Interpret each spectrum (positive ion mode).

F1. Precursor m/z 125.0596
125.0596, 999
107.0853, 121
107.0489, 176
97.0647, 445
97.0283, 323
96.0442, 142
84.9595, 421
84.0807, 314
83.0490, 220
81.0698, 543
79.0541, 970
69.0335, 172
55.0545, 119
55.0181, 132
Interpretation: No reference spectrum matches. No confident formula. Losses from the precursor: CO to 97.0647, C2H4 to 97.0283, CO2 to 81.0698, CH2O2 to 79.0541. Low-mass fragments fit 97.0647 C6H9O+, 97.0283 C5H5O2+, 83.0490 C5H7O+, 81.0698 C6H9+, 79.0541 C6H7+. Observed at 3.4 min.

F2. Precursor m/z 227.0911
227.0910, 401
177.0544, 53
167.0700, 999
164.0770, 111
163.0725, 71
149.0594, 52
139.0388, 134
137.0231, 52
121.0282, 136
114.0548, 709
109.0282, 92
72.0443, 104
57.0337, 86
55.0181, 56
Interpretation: C11H15O5+; most likely C11H14O5 as [M+H]+. No structure assigned. This scan alone may not settle the call. (p = 0.77). Observed at 3.4 min.
Candidates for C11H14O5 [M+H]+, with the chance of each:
Sarracenin, COC(=O)C1=COC2OC3CC1C2C(C)O3 (0.18)
COC(=O)C1=COC2OC3OC(C)CC2C13 (0.05)
(2'-oxodelitpyrone A, CCC(=O)C(O)c1c(OC)cc(=O)oc1C (0.03)
not listed (0.74)

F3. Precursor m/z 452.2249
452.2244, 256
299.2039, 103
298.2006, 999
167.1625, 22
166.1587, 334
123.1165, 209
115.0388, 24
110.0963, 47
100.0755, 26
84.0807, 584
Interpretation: Tentatively COC(=O)CCC(=O)OCCN1C(C)(C)CC(OC(=O)CCC(=O)OC)CC1(C)C (C21H35NO8, [M+Na]+). (p = 0.52). Observed at 3.4 min.
Candidates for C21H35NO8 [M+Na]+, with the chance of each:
COC(=O)CCC(=O)OCCN1C(C)(C)CC(OC(=O)CCC(=O)OC)CC1(C)C (0.52)
not listed (0.48)

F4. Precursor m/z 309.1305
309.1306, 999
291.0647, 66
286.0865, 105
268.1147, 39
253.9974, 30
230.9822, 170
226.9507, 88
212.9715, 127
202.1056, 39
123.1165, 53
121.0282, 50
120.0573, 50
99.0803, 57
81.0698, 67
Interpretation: Best ion formula, uncertain: C14H22NaO6+. Another ion of the same compound would help confirm this. Observed at 3.4 min.

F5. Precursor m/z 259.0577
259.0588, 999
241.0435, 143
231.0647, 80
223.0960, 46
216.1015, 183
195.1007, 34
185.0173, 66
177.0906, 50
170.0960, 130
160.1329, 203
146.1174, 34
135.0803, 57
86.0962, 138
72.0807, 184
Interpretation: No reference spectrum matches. No confident formula. Low-mass fragments fit 135.0803 C9H11O+, 72.0807 C4H10N+. Observed at 3.5 min.

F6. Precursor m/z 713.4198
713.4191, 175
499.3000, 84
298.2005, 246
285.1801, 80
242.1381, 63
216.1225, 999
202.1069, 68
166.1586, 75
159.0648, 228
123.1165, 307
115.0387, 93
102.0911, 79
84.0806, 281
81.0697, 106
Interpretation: Best ion formula, uncertain: C36H61N2O12+. (p = 0.67). Observed at 3.5 min.

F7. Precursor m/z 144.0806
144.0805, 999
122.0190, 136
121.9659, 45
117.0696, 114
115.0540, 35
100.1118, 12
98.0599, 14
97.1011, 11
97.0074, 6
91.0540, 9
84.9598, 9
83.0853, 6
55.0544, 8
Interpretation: Best ion formula, uncertain: C10H10N+. Observed at 3.5 min.

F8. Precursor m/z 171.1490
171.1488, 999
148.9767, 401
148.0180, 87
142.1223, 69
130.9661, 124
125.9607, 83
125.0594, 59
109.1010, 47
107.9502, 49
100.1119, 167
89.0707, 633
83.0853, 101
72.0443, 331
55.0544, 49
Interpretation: C9H19N2O+; most likely C9H18N2O as [M+H]+. No structure assigned. (p = 0.85). Observed at 3.5 min.

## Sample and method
Source: Alternaria
Mass spectrometer: Q Exactive
Material: fungal culture extract
Time: 3 weeks
Method: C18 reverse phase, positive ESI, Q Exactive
Extract: ethyl acetate
Data set: Chemical and Genetic Fungal Diversity
